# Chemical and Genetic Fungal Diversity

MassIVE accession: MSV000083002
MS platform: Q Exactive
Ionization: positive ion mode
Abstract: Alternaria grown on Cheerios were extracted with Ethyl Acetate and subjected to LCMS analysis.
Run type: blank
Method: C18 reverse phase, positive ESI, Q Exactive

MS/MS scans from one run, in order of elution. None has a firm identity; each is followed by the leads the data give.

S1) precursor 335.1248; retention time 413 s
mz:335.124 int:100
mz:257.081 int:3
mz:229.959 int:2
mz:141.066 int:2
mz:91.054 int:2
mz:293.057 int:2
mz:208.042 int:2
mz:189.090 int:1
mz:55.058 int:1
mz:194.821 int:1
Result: [M+Na]+ of C19H20O4; a weak lead is Benzyl butyl phthalate, CCCCOC(=O)c1ccccc1C(=O)OCc1ccccc1 or something close to it.

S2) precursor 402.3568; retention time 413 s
mz:283.263 int:100 "C18H35O2+ (C5H13NO2 lost)"
mz:402.357 int:30 "C23H48NO4+ precursor"
mz:284.266 int:12
Result: [M]+ of C23H48NO4; probably 2-hexadecanoyloxyethyl-bis(2-hydroxyethyl)-methylazanium, CCCCCCCCCCCCCCCC(=O)OCC[N+](C)(CCO)CCO or a near isomer.
Chance of each structure: 2-hexadecanoyloxyethyl-bis(2-hydroxyethyl)-methylazanium, CCCCCCCCCCCCCCCC(=O)OCC[N+](C)(CCO)CCO as [M]+ (70%); 2-[2-[2-(methylamino)ethoxy]ethoxy]ethyl hexadecanoate, CCCCCCCCCCCCCCCC(=O)OCCOCCOCCNC as [M+H]+ (5%); other (25%)

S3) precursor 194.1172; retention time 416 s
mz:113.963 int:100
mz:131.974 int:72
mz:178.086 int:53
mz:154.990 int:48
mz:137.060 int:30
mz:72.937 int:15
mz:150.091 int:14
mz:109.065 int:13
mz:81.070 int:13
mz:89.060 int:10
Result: C11H16NO2+; most likely C11H15NO2 as [M+H]+. No structure assigned. Some main peaks are unassigned, so the spectrum may be mixed.

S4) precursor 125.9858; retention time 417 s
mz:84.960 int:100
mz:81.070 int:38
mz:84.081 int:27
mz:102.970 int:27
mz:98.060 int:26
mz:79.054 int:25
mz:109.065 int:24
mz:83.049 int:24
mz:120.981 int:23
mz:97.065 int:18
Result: No confident match or formula.

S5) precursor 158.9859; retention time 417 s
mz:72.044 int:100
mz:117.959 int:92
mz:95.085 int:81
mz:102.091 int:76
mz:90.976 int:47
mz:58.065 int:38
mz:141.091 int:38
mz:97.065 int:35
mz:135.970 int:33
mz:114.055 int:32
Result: Unknown.

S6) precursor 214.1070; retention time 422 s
mz:172.096 int:100 "C8H14NO3+ (C2H2O lost)"
mz:214.107 int:25 "C10H16NO4+ precursor"
mz:149.940 int:12
mz:57.070 int:11 "C4H9+ (C6H7NO4 lost)"
mz:88.075 int:11 "C4H10NO+ (C6H6O3 lost)"
mz:85.065 int:6 "C5H9O+ (C5H7NO3 lost)"
mz:172.956 int:5
mz:173.100 int:5
mz:131.929 int:3
mz:154.086 int:3
Result: C10H16NO4+; most likely C10H15NO4 as [M+H]+. No structure assigned.

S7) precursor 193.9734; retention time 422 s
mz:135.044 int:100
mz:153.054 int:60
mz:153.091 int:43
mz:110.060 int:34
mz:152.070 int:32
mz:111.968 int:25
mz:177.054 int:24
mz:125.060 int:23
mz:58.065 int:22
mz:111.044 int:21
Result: No confident match or formula.

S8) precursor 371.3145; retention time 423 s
mz:283.262 int:100 "C18H35O2+ (C4H8O2 lost)"
mz:147.065 int:80 "C6H11O4+"
mz:129.054 int:58 "C6H9O3+"
mz:101.059 int:38 "C5H9O2+"
mz:111.044 int:33 "C6H7O2+"
mz:71.085 int:25 "C5H11+"
mz:57.070 int:22 "C4H9+ from *CCCC"
mz:97.101 int:19 "C7H13+"
mz:55.054 int:9 "C4H7+"
mz:165.128 int:8 "C11H17O+"
Result: Likely Di(2-ethylhexyl) adipate, CCCCC(CC)COC(=O)CCCCC(=O)OCC(CC)CCCC (C22H42O4, [M+H]+). Class: Fatty Acyls.
Chance of each structure for C22H42O4 [M+H]+: Di(2-ethylhexyl) adipate, CCCCC(CC)COC(=O)CCCCC(=O)OCC(CC)CCCC (84%); other (16%)

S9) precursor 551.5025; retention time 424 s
mz:551.503 int:100 "C35H67O4+ precursor"
mz:57.070 int:70 "C4H9+"
mz:95.085 int:49 "C7H11+"
mz:71.085 int:45 "C5H11+"
mz:85.101 int:39 "C6H13+"
mz:109.101 int:32 "C8H13+"
mz:81.070 int:31 "C6H9+"
mz:83.085 int:29 "C6H11+"
mz:97.101 int:25 "C7H13+"
mz:67.054 int:12 "C5H7+"
Result: Ion formula probably C35H67O4+.

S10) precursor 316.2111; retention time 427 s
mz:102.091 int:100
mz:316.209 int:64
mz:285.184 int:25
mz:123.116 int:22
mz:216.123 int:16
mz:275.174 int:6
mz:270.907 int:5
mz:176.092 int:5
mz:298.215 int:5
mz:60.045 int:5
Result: Tentative formulas, best first: C16H30NO5+ (66% of fragment height). The first would be C16H29NO5 as [M+H]+. If C16H30NO5+: fragments: 216.123 C10H18NO4+, 176.092 C7H14NO4+, 123.116 C9H15+, 102.091 C5H12NO+, 60.045 C2H6NO+.

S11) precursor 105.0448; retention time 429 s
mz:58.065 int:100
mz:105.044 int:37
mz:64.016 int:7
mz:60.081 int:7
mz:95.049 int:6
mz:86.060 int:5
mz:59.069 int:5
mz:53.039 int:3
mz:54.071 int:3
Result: No annotation.

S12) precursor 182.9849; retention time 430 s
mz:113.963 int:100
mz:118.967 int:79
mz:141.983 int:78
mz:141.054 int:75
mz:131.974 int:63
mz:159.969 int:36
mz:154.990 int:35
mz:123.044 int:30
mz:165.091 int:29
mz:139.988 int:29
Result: Reads as inorganic or metal-containing ion. A better scan would help confirm this.

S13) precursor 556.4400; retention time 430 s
mz:89.060 int:100 "C4H9O2+"
mz:133.086 int:65 "C6H13O3+"
mz:371.226 int:27 "C16H35O9+ (C12H27N lost)"
mz:177.112 int:17 "C8H17O4+"
mz:283.175 int:4 "C12H27O7+"
mz:389.034 int:4
mz:524.171 int:4
mz:86.046 int:3
mz:87.044 int:3
mz:51.024 int:3
Result: [M+NH4]+ of C28H58O9; probably Octaethylene glycol monododecyl ether, CCCCCCCCCCCCOCCOCCOCCOCCOCCOCCOCCOCCO or a near isomer. Class: Organooxygen compounds.
Chance of each structure for C28H58O9 [M+NH4]+: Octaethylene glycol monododecyl ether, CCCCCCCCCCCCOCCOCCOCCOCCOCCOCCOCCOCCO (74%); other (26%)

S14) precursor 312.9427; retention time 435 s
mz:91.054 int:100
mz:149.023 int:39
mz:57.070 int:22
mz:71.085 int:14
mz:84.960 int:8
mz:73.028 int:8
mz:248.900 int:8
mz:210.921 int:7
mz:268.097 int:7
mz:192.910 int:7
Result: Small ions: 91.054 C7H7+, 73.028 C3H5O2+, 71.085 C5H11+, 57.070 C4H9+. Commonly read as 91.054 (benzyl or tropylium), though other structures fit.

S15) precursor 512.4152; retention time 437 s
mz:89.060 int:100 "C4H9O2+"
mz:133.086 int:53 "C6H13O3+"
mz:57.070 int:29 "C4H9+"
mz:71.086 int:23 "C5H11+"
mz:85.101 int:17 "C6H13+"
mz:177.112 int:17 "C8H17O4+"
mz:327.200 int:13 "C14H31O8+ (C12H27N lost)"
mz:495.389 int:7 "C26H55O8+ (NH3 lost)"
mz:257.246 int:6 "C16H33O2+"
mz:73.065 int:5 "C4H9O+"
Result: [M+NH4]+ of C26H54O8; a weak lead is Dodecylheptaglycol, CCCCCCCCCCCCOCCOCCOCCOCCOCCOCCOCCO or something close to it.
Chance of each structure for C26H54O8 [M+NH4]+: Dodecylheptaglycol, CCCCCCCCCCCCOCCOCCOCCOCCOCCOCCOCCO (52%); other (48%)
